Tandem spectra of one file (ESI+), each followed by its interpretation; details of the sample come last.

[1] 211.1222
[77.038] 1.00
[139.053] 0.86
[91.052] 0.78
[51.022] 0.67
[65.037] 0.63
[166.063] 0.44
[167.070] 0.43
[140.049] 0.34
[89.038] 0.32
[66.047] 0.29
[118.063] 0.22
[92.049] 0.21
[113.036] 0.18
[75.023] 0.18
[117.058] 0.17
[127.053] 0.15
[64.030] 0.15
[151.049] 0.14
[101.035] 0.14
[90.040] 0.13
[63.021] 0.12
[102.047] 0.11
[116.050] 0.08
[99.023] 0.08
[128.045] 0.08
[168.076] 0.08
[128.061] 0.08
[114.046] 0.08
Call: Losses from the precursor: C2H7N to 166.063. C14H15N2+; most likely C14H14N2 as [M+H]+. No structure assigned. Confidence 0.88. RT 1.8 min.
Chance of each structure for C14H14N2 [M+H]+: N,N-diphenylaziridin-1-amine, c1ccc(N(c2ccccc2)N2CC2)cc1 7%; 2-ethenyl-1,1-diphenylhydrazine, C=CNN(c1ccccc1)c1ccccc1 5%; something else 88%

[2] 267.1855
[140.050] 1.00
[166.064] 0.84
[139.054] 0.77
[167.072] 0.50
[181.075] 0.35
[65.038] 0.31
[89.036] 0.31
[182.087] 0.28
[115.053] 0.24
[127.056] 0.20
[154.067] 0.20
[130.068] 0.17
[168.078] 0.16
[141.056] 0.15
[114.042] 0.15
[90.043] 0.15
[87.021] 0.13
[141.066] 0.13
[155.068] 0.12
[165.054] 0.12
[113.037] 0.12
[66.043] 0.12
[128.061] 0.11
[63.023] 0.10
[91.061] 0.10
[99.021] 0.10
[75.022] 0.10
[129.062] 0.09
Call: Likely calcium adduct ion: CaC14H29NO+. Confidence 0.55. RT 1.7 min.

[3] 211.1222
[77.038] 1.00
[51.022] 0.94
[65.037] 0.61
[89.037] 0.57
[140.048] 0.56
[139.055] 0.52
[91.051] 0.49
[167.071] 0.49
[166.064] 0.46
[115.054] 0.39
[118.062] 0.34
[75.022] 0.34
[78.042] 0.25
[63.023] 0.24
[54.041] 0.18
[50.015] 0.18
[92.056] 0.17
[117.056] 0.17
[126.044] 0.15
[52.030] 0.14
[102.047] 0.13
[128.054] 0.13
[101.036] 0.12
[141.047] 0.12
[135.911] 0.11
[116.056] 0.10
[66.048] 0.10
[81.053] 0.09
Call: Losses from the precursor: C2H7N to 166.064. C14H15N2+; most likely C14H14N2 as [M+H]+. No structure assigned. Confidence 0.88. RT 1.8 min.
Chance of each structure for C14H14N2 [M+H]+: N,N-diphenylaziridin-1-amine, c1ccc(N(c2ccccc2)N2CC2)cc1 7%; 2-ethenyl-1,1-diphenylhydrazine, C=CNN(c1ccccc1)c1ccccc1 5%; something else 88%

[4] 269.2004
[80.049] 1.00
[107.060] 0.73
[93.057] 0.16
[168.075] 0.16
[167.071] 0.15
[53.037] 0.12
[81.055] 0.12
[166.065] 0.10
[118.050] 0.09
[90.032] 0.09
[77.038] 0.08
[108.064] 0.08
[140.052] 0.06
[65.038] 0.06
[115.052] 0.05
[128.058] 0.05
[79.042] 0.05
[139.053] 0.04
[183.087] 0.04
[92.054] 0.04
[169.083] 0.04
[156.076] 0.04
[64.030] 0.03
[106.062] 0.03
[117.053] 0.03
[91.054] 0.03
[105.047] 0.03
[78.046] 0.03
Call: Likely 6PPD, CC(C)CC(C)Nc1ccc(Nc2ccccc2)cc1 (C18H24N2, [M+H]+). Confidence 0.88. RT 1.8 min.
Chance of each structure for C18H24N2 [M+H]+: 6PPD, CC(C)CC(C)Nc1ccc(Nc2ccccc2)cc1 88%; 4-N-hexan-2-yl-1-N-phenylbenzene-1,4-diamine, CCCCC(C)Nc1ccc(Nc2ccccc2)cc1 4%; something else 8%

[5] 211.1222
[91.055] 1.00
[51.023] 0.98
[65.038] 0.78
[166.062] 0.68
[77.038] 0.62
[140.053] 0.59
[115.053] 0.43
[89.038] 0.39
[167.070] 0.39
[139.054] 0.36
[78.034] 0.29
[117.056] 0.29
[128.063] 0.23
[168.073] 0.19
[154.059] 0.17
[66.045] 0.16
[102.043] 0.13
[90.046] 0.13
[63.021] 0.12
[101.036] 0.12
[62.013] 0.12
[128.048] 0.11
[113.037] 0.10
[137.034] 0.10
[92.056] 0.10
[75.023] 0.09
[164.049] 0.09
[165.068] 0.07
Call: C14H15N2+; most likely C14H14N2 as [M+H]+. No structure assigned. Confidence 0.88. RT 1.8 min.
Chance of each structure for C14H14N2 [M+H]+: N,N-diphenylaziridin-1-amine, c1ccc(N(c2ccccc2)N2CC2)cc1 7%; 2-ethenyl-1,1-diphenylhydrazine, C=CNN(c1ccccc1)c1ccccc1 5%; something else 88%

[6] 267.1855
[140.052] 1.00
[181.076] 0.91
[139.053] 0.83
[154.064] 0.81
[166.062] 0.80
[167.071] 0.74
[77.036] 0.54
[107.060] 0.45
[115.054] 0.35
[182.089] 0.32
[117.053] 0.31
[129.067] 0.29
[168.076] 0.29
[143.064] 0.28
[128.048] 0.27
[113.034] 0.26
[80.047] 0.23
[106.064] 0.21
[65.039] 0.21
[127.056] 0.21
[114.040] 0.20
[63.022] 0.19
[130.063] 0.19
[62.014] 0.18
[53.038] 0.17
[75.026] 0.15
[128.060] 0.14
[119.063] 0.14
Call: Likely calcium adduct ion: CaC14H29NO+. Confidence 0.55. RT 1.8 min.

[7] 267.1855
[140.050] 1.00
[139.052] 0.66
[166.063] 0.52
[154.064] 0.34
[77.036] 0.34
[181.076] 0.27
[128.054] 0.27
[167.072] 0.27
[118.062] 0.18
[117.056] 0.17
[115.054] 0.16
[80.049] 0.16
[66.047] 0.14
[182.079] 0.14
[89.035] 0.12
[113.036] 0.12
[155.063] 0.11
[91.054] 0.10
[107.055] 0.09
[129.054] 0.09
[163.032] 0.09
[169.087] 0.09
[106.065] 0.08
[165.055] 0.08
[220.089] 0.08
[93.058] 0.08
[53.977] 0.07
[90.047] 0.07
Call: Likely calcium adduct ion: CaC14H29NO+. Confidence 0.55. RT 1.7 min.

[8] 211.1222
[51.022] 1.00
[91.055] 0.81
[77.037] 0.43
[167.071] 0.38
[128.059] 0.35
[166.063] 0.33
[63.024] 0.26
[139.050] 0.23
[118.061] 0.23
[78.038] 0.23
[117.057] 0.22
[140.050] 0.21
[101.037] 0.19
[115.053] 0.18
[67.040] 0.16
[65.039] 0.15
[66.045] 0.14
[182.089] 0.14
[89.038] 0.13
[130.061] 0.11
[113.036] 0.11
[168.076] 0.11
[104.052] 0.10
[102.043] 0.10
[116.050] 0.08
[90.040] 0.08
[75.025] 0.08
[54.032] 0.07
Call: Losses from the precursor: C2H7N to 166.063. C14H15N2+; most likely C14H14N2 as [M+H]+. No structure assigned. Confidence 0.88. RT 1.8 min.
Chance of each structure for C14H14N2 [M+H]+: N,N-diphenylaziridin-1-amine, c1ccc(N(c2ccccc2)N2CC2)cc1 7%; 2-ethenyl-1,1-diphenylhydrazine, C=CNN(c1ccccc1)c1ccccc1 5%; something else 88%

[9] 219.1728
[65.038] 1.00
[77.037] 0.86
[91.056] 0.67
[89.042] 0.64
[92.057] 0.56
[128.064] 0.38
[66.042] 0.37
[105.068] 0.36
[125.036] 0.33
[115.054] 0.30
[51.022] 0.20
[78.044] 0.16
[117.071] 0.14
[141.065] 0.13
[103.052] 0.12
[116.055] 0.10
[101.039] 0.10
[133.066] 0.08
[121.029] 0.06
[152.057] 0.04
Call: Composition C15H23O+; not identified further. This scan alone may not settle the call. Much of the strong signal is not assigned to this ion. RT 1.8 min.

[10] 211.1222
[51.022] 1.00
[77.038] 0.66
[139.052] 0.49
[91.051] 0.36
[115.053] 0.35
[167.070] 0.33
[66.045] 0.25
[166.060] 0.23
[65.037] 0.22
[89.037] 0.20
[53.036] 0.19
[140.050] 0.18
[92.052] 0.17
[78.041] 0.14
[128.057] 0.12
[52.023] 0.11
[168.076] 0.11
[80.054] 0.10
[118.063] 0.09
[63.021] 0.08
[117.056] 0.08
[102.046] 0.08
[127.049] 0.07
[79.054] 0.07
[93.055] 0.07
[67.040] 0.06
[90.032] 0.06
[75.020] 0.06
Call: C14H15N2+; most likely C14H14N2 as [M+H]+. No structure assigned. Confidence 0.88. RT 1.8 min.
Chance of each structure for C14H14N2 [M+H]+: N,N-diphenylaziridin-1-amine, c1ccc(N(c2ccccc2)N2CC2)cc1 7%; 2-ethenyl-1,1-diphenylhydrazine, C=CNN(c1ccccc1)c1ccccc1 5%; something else 88%

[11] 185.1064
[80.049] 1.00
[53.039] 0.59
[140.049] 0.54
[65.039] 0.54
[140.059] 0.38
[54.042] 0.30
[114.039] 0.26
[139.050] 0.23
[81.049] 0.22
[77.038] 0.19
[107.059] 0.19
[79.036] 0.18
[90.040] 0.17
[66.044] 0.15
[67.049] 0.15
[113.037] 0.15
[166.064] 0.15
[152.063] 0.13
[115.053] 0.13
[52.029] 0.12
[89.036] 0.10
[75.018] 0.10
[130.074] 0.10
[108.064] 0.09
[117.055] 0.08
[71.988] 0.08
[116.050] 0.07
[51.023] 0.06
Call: Losses from the precursor: C2H7N to 140.049, C6H6 to 107.059. C12H13N2+; most likely C12H12N2 as [M+H]+. No structure assigned. This scan alone may not settle the call. Confidence 0.93. RT 1.8 min.
Chance of each structure for C12H12N2 [M+H]+: N-Phenyl-1,4-benzenediamine, Nc1ccc(Nc2ccccc2)cc1 13%; 2-N-phenylbenzene-1,2-diamine, Nc1ccccc1Nc1ccccc1 6%; something else 81%

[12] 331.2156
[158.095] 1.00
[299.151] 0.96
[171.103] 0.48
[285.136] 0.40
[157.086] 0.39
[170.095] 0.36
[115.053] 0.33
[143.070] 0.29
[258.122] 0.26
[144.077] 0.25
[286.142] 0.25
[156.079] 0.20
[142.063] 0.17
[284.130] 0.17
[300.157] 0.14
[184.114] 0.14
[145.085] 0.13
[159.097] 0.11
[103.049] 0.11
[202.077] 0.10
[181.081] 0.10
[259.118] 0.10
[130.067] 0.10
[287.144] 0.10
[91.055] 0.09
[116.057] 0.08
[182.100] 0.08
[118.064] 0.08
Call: Tentative composition C23H27N2+. This scan alone may not settle the call. Much of the strong signal is not assigned to this ion. RT 1.7 min.

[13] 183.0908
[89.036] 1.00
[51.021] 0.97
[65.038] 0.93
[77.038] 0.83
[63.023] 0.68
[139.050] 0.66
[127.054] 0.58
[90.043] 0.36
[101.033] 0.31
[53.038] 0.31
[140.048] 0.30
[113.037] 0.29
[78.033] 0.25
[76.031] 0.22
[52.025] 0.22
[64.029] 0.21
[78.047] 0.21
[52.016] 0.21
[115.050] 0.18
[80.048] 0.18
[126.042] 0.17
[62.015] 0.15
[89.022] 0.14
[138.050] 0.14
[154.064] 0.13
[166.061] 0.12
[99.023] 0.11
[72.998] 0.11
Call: C12H11N2+; most likely C12H10N2 as [M+H]+. No structure assigned. Confidence 0.96. RT 1.7 min.
Chance of each structure for C12H10N2 [M+H]+: 5,10-dihydrophenazine, c1ccc2c(c1)Nc1ccccc1N2 7%; 9H-carbazol-3-amine, Nc1ccc2[nH]c3ccccc3c2c1 5%; something else 88%

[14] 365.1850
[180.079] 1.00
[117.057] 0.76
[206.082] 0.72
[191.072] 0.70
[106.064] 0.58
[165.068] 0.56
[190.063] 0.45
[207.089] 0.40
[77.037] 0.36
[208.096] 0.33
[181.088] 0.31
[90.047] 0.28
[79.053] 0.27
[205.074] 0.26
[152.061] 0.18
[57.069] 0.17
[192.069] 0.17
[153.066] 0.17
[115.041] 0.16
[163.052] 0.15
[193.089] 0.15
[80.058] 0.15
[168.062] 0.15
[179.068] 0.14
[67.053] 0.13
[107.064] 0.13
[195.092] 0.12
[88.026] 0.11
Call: C22H25N2O3+; most likely C22H24N2O3 as [M+H]+. No structure assigned. This scan alone may not settle the call. Confidence 0.88. RT 1.6 min.

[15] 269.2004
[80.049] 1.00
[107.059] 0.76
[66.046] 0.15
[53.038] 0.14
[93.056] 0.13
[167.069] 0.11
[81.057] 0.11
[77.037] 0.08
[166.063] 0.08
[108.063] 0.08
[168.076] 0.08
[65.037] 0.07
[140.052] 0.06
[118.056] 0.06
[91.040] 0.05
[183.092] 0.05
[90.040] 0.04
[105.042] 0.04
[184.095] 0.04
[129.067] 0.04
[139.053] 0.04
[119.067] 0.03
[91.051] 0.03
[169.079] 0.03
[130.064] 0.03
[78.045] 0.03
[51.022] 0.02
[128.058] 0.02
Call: Likely 6PPD, CC(C)CC(C)Nc1ccc(Nc2ccccc2)cc1 (C18H24N2, [M+H]+). Class: Organonitrogen compounds. Confidence 0.89. RT 1.8 min.
Chance of each structure for C18H24N2 [M+H]+: 6PPD, CC(C)CC(C)Nc1ccc(Nc2ccccc2)cc1 89%; 4-N-hexan-2-yl-1-N-phenylbenzene-1,4-diamine, CCCCC(C)Nc1ccc(Nc2ccccc2)cc1 4%; something else 7%

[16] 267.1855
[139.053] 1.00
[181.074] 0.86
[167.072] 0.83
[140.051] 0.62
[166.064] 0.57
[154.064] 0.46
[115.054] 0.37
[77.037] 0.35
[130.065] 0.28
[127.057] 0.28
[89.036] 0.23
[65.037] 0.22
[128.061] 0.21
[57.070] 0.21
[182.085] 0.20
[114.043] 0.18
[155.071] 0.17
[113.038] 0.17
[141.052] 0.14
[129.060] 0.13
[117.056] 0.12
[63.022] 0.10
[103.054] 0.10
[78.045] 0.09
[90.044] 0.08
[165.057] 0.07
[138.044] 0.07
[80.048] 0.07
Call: Likely calcium adduct ion: CaC14H29NO+. Confidence 0.55. RT 1.7 min.

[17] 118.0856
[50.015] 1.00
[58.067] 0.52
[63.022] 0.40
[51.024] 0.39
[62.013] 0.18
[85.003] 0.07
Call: Tentative composition C5H12NO2+. Class: Carboxylic acids and derivatives. Confidence 0.67. RT 1.6 min.

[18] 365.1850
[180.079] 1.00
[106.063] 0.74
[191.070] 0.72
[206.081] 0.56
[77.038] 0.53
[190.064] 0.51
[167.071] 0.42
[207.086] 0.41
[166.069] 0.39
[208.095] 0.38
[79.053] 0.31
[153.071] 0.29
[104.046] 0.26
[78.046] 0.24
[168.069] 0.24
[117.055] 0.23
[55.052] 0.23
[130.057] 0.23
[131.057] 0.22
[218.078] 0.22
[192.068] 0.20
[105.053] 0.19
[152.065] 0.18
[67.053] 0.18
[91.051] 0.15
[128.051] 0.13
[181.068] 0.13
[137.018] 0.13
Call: C22H25N2O3+; most likely C22H24N2O3 as [M+H]+. No structure assigned. Confidence 0.90. RT 1.6 min.

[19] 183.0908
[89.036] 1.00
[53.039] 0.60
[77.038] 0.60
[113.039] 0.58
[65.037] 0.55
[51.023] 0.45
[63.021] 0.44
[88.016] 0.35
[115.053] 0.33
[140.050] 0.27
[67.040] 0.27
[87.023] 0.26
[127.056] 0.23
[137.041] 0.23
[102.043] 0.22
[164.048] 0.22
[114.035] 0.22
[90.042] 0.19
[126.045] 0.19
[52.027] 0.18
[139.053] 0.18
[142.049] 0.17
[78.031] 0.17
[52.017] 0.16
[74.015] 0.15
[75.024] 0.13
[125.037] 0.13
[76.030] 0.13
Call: C12H11N2+; most likely C12H10N2 as [M+H]+. No structure assigned. Confidence 0.96. RT 1.7 min.
Chance of each structure for C12H10N2 [M+H]+: 5,10-dihydrophenazine, c1ccc2c(c1)Nc1ccccc1N2 19%; 9H-carbazol-3-amine, Nc1ccc2[nH]c3ccccc3c2c1 4%; something else 77%

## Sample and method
Species: Antarctic bacteria
MS platform: Agilent QTOF
Preparation in this study: In situ ethyl acetate extraction of 7-day cultures at 15 °C, dried, resuspended in methanol; 1 µL on Zorbax C8 RRHD column, water/acetonitrile gradient, Agilent QTOF MS/MS at 20 eV.
This injection: treatment: lipopolysaccharide (LPS); medium: ISP4
Project: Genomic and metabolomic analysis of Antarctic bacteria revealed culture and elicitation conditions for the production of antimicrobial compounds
